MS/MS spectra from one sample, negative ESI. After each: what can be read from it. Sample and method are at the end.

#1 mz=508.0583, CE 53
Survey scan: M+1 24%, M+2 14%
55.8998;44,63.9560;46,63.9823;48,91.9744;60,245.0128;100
Reads as inorganic or metal-containing ion. tR 3.3 min.

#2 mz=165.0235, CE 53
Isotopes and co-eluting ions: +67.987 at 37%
79.9579;7,80.9656;100 [HO3S- loss of C5H8O],91.9749;5,98.0550;4,109.9304;6,
119.0515;5,165.0236;10 [precursor]
Likely formula C5H10O4S ([M-H]-, ion C5H9O4S-). tR 3.1 min.

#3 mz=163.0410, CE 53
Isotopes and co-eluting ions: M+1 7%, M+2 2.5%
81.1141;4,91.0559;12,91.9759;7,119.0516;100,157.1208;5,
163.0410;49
Mass differences fit CO2 to 119.0516. tR 3.3 min.

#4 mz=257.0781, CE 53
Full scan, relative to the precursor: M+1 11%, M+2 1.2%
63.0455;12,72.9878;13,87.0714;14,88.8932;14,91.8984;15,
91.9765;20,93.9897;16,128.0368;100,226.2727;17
The ion at 128.0368 would be the monomer if this is a proton-bound dimer. Mass differences fit C5H7NO3 to 128.0368. tR 2.9 min.

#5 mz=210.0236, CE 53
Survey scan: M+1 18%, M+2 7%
79.9577;100,80.9658;10 [HO3S-],91.9724;9,130.0674;95 [C9H8N- loss of SO3],176.1483;5,
210.0236;68 [precursor]
Likely formula C9H9NO3S ([M-H]-, ion C9H8NO3S-). tR 2.6 min.
Chance of each structure for C9H9NO3S [M-H]-: 16% 5-methyl-1H-indole-3-sulfonic acid, Cc1ccc2[nH]cc(S(=O)(=O)O)c2c1; 3% 2-methyl-1H-indole-3-sulfonic acid, Cc1[nH]c2ccccc2c1S(=O)(=O)O; 81% other

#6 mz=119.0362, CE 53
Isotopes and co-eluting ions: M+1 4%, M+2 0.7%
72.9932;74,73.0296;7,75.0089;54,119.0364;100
Unknown. tR 3.0 min.

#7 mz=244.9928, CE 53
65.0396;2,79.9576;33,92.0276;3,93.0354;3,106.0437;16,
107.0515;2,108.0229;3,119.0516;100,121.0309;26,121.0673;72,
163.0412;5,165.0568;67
Ion formula probably C9H7O6S-. What was isolated is the M+2 isotope of that ion. The spectrum may be mixed. tR 3.3 min.

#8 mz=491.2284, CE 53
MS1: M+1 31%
52.9027;14,56.9812;13,57.0335;14,58.9587;16,59.0137;40 [C2H3O2-],
71.0139;19 [C3H3O2-],85.0302;16 [C4H5O2-],125.9515;17,181.9865;18,238.1591;19 [C14H22O3-•],
257.8401;19,315.1967;71 [C20H27O3-],454.7801;18,491.2318;100 [precursor]
Ion formula probably C26H35O9-. tR 2.4 min.

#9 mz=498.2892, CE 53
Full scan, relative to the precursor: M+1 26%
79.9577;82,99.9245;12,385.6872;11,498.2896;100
Likely formula C26H45NO6S ([M-H]-, ion C26H44NO6S-). tR 3.1 min.
Chance of each structure for C26H45NO6S [M-H]-: 24% Taurochenodeoxycholic acid, CC(CCC(=O)NCCS(=O)(=O)O)C1CCC2C3C(O)CC4CC(O)CCC4(C)C3CCC12C; 76% other

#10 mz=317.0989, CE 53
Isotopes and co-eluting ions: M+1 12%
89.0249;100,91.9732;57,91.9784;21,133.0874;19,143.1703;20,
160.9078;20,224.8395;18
Formula candidates: C13H21N2O3S2-, score 0.39. tR 2.7 min.

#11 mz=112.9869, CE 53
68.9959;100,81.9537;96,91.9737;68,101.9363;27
Reads as inorganic or metal-containing ion. tR 3.3 min.

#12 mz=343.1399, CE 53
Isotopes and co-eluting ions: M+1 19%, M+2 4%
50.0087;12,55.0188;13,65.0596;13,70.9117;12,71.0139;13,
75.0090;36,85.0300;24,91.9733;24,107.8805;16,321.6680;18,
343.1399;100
Ion formula probably C16H23O8-. This scan alone may not settle the call. tR 2.7 min.

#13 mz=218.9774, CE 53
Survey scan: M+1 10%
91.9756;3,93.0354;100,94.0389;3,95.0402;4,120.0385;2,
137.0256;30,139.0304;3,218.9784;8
Ion formula probably C7H5O6S-. What was isolated is the M+2 isotope of that ion. tR 3.4 min.

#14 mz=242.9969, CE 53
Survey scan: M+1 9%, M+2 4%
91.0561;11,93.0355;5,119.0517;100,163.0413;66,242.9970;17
Likely formula C9H8O6S ([M-H]-, ion C9H7O6S-). tR 3.2 min.

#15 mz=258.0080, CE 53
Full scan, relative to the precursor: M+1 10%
79.9579;10,107.0390;23,108.0469;59,132.0469;14,134.0621;17 [C8H8NO-],
150.0572;51 [C8H8NO2-],160.0415;9 [C9H6NO2- loss of H2O4S],174.0179;8,178.0520;100 [C9H8NO3- loss of SO3],258.0094;44 [precursor]
Ion formula probably C9H8NO6S-. tR 3.0 min.

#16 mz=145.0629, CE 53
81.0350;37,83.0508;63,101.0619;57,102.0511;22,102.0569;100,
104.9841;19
Mass differences fit HNCO to 102.0569. The spectrum may be mixed. tR 2.7 min.

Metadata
Sample origin: Rattus norvegicus
Mass spectrometer: Thermo Q Exactive Orbitrap
Time: 3 weeks treatment
Health: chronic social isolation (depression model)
Material: serum
Treatment: vehicle (saline)
This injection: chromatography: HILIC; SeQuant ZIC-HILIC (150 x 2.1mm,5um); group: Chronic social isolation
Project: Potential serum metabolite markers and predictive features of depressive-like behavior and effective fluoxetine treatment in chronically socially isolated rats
